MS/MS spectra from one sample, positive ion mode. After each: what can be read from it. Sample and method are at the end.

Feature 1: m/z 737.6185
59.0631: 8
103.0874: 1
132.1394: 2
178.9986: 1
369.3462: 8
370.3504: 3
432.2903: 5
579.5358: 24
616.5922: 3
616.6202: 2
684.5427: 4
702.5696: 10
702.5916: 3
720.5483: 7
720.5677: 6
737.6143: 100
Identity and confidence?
Low-mass fragments fit 132.1394 C7H18NO+, 103.0874 C4H11N2O+. No confident formula. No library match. Observed at 8.3 min.

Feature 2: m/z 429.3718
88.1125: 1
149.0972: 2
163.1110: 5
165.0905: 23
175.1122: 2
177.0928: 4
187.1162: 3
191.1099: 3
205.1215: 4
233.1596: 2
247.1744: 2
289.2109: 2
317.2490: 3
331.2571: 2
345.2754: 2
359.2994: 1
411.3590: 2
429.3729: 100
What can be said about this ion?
Tentative formulas, best first: C29H49O2+, score 0.77. Assuming C29H49O2+: assigned ions: 317.2490 C21H33O2+, 205.1215 C13H17O2+, 175.1122 C12H15O+, 165.0905 C10H13O2+, 149.0972 C10H13O+. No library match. Observed at 8.4 min.

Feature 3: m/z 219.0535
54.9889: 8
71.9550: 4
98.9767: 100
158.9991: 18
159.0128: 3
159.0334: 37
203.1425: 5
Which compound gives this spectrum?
Likely metal adduct ion. Observed at 8.4 min.

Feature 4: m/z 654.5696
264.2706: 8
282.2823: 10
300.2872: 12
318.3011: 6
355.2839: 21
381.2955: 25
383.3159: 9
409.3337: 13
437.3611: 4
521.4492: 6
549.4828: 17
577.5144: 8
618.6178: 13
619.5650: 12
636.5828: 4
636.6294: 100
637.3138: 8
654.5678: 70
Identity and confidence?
Best ion formula, uncertain: C39H76NO6+. This scan alone may not settle the call. Observed at 8.4 min.

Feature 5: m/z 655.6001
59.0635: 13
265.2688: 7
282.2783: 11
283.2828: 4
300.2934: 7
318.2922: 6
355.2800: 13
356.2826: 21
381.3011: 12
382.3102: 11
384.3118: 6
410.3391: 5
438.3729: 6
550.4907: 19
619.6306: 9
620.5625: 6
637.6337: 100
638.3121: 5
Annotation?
Best ion formula, uncertain: C39H79N2O5+. This ion alone may not settle the call. Observed at 8.4 min.

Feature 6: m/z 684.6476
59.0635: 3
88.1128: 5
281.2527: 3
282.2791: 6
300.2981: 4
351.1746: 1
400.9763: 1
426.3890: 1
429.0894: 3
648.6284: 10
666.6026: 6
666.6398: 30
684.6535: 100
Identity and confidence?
Tentatively the lipid Cer 42:0;O4 (C42H85NO5, [M+H]+). Observed at 8.4 min.
Assigned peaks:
  88.1128 = C5H14N+
  282.2791 = C18H36NO+
  648.6284 = C42H82NO3+
  666.6398 = C42H84NO4+
  684.6535 = C42H86NO5+ (precursor)

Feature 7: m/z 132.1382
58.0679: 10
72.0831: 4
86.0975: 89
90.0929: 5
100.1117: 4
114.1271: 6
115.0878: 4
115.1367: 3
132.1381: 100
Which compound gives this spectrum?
Ion C7H18NO+, likely [M+H]+ of C7H17NO; structure open. Likely class: Organonitrogen compounds. This scan alone may not settle the call. Observed at 8.4 min.
Assigned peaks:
  86.0975 = C5H12N+
  100.1117 = C6H14N+
  114.1271 = C7H16N+
  132.1381 = C7H18NO+ (precursor)

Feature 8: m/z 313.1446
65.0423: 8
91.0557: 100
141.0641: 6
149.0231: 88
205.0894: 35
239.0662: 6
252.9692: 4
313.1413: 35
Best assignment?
The ion is C19H21O4+. This scan alone may not settle the call. Observed at 8.4 min.

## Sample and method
Study design: Mice fed a 5% ethanol diet for 10 days were injected with adenovirus expressing shRNA against Bmal1 or a control shRNA (Lacz) to test how Bmal1 knockdown affects liver metabolism. Liver tissue from each group was pooled. Pooled plasma, lipid standards and pooled experiment samples served as QC and standards.
Run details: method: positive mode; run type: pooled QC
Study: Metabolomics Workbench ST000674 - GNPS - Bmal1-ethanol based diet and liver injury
